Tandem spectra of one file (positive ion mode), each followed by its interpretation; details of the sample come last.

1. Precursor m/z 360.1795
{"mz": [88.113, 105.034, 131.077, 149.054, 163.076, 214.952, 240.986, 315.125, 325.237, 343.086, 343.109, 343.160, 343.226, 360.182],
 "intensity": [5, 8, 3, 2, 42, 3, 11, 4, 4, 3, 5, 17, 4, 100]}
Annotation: Tentatively Di(propylene glycol) dibenzoate, CC(COCC(C)OC(=O)c1ccccc1)OC(=O)c1ccccc1 or a related isomer (C20H22O5, [M+NH4]+). Estimated probability 0.55. RT 43 s.
Chance of each structure for C20H22O5 [M+NH4]+: Di(propylene glycol) dibenzoate, CC(COCC(C)OC(=O)c1ccccc1)OC(=O)c1ccccc1, p=0.38; 3-(3-benzoyloxypropoxy)propyl benzoate, O=C(OCCCOCCCOC(=O)c1ccccc1)c1ccccc1, p=0.08; 2-(2-benzoyloxypropoxy)propyl benzoate, CC(COC(=O)c1ccccc1)OCC(C)OC(=O)c1ccccc1, p=0.04; 2-(1-benzoyloxypropan-2-yloxy)propyl benzoate, CC(COC(=O)c1ccccc1)OC(C)COC(=O)c1ccccc1, p=0.03; none of these, p=0.47
Peaks: 360.182 C20H26NO5+ precursor; 163.076 C10H11O2+; 105.034 C7H5O+

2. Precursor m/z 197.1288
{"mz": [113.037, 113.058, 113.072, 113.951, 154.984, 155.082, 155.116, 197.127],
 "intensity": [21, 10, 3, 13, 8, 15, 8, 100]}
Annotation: Best ion formula, uncertain: C10H17N2O2+. RT 181 s.

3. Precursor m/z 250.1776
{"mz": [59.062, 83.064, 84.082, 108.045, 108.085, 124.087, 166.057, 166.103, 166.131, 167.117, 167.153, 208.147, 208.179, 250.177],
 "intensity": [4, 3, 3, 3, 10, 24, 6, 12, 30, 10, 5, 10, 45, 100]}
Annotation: Best ion formula, uncertain: C13H25NNaO2+. Another ion of the same compound would help confirm this. RT 178 s.

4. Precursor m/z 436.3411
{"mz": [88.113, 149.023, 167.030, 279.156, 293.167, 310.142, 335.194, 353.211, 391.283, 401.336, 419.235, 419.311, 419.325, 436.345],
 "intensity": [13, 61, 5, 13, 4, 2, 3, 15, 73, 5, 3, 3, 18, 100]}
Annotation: Best ion formula, uncertain: C26H46NO4+. This scan alone may not settle the call. Estimated probability 0.70. RT 163 s.
Chance of each structure for C26H42O4 [M+NH4]+: Diisononyl phthalate, CC(C)CCCCCCOC(=O)c1ccccc1C(=O)OCCCCCCC(C)C, p=0.05; 2-octadecoxycarbonylbenzoic acid, CCCCCCCCCCCCCCCCCCOC(=O)c1ccccc1C(=O)O, p=0.03; Octyl decyl phthalate, CCCCCCCCCCOC(=O)c1ccccc1C(=O)OCCCCCCCC, p=0.03; Dinonyl phthalate, CCCCCCCCCOC(=O)c1ccccc1C(=O)OCCCCCCCCC, p=0.03; none of these, p=0.86
Peaks: 436.345 C26H46NO4+ precursor; 391.283 C24H39O4+ loss of C2H7N; 149.023 C8H5O3+

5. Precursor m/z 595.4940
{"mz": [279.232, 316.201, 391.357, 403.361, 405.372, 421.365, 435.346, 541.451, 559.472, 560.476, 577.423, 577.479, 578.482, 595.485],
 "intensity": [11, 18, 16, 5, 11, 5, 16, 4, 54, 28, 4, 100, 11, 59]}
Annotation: Best ion formula, uncertain: C36H67O6+. This scan alone may not settle the call. RT 145 s.

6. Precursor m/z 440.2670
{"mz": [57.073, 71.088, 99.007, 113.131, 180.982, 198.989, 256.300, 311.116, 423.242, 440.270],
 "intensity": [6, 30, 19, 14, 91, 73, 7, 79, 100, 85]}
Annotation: [M+NH4]+ of C20H38O7S, probably Docusate, CCCCC(CC)COC(=O)CC(C(=O)OCC(CC)CCCC)S(=O)(=O)O. Class: Fatty Acyls. Estimated probability 0.77. RT 61 s.
Chance of each structure for C20H38O7S [M+NH4]+: Docusate, CCCCC(CC)COC(=O)CC(C(=O)OCC(CC)CCCC)S(=O)(=O)O, p=0.77; 1,4-dioctoxy-1,4-dioxobutane-2-sulfonic acid, CCCCCCCCOC(=O)CC(C(=O)OCCCCCCCC)S(=O)(=O)O, p=0.04; none of these, p=0.19
Peaks: 440.270 C20H42NO7S+ precursor; 423.242 C20H39O7S+ loss of NH3; 311.116 C12H23O7S+; 256.300 C17H38N+; 180.982 C4H5O6S+; 99.007 C4H3O3+

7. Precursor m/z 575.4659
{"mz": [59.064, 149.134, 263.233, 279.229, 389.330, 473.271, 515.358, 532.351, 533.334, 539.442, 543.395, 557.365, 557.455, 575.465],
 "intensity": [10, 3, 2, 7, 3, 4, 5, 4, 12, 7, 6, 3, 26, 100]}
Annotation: Best ion formula, uncertain: C36H63O5+. RT 112 s.

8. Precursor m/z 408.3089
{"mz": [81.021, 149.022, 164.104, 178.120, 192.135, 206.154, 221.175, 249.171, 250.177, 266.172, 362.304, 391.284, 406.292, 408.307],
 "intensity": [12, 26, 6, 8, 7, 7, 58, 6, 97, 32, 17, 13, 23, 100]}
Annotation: Precursor loses NH3 to 391.284, CH2O2 to 362.304. Formula: undetermined. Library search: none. RT 175 s.

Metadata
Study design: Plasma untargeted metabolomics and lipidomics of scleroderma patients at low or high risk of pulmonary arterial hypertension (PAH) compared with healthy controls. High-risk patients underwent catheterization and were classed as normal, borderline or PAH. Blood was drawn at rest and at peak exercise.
Run type: pooled QC
Method: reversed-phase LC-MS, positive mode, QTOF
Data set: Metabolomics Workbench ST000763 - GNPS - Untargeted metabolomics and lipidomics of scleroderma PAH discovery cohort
